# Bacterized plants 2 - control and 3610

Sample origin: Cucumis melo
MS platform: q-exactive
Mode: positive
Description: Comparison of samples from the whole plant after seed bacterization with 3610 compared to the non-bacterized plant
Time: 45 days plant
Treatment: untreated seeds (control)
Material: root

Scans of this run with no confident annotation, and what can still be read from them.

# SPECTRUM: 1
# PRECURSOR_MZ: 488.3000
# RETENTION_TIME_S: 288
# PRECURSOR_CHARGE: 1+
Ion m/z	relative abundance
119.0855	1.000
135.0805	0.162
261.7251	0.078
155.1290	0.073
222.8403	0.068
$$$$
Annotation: Ion formula probably C28H42NO6+. (p = 0.56).
Peak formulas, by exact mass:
135.0805 C9H11O+
119.0855 C9H11+

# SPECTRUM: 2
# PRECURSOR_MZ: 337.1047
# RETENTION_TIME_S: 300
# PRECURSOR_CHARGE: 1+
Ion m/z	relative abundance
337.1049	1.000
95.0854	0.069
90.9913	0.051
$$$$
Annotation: Likely Diethylene glycol dibenzoate, O=C(OCCOCCOC(=O)c1ccccc1)c1ccccc1 (C18H18O5, [M+Na]+). This ion alone may not settle the call. (p = 0.78).
Peak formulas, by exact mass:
337.1049 precursor
95.0854 C7H11+

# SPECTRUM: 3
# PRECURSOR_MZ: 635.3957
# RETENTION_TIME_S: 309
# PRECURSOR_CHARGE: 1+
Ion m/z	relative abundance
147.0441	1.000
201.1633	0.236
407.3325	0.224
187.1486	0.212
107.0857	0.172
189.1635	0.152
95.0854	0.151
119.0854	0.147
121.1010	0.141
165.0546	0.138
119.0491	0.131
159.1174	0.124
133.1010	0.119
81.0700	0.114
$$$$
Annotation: [M+H]+ of C39H54O7; a weak lead is 3-O-Coumaroylarjunolic acid, CC1(C)CCC2(C(=O)O)CCC3(C)C(=CCC4C5(C)CC(O)C(OC(=O)C=Cc6ccc(O)cc6)C(C)(CO)C5CCC43C)C2C1 or something close to it. (p = 0.51).
Possible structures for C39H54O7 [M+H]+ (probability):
3-O-trans-p-coumaroyltormentic acid, CC1CCC2(C(=O)O)CCC3(C)C(=CCC4C5(C)CC(O)C(OC(=O)C=Cc6ccc(O)cc6)C(C)(C)C5CCC43C)C2C1(C)O: 17%
3-O-Coumaroylarjunolic acid, CC1(C)CCC2(C(=O)O)CCC3(C)C(=CCC4C5(C)CC(O)C(OC(=O)C=Cc6ccc(O)cc6)C(C)(CO)C5CCC43C)C2C1: 4%
CC1(C)CCC2(C(=O)O)CCC3(C)C(=CCC4C5(C)CC(O)C(O)C(C)(COC(=O)C=Cc6ccc(O)cc6)C5CCC43C)C2C1: 4%
3-O-Coumaroylasiatic acid, CC1CCC2(C(=O)O)CCC3(C)C(=CCC4C5(C)CC(O)C(OC(=O)C=Cc6ccc(O)cc6)C(C)(CO)C5CCC43C)C2C1C: 3%
other: 72%
Peak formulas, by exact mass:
407.3325 C29H43O+
201.1633 C15H21+
189.1635 C14H21+
187.1486 C14H19+
165.0546 C9H9O3+
159.1174 C12H15+
147.0441 C9H7O2+
133.1010 C10H13+
121.1010 C9H13+
119.0854 C9H11+
119.0491 C8H7O+
107.0857 C8H11+
95.0854 C7H11+
81.0700 C6H9+
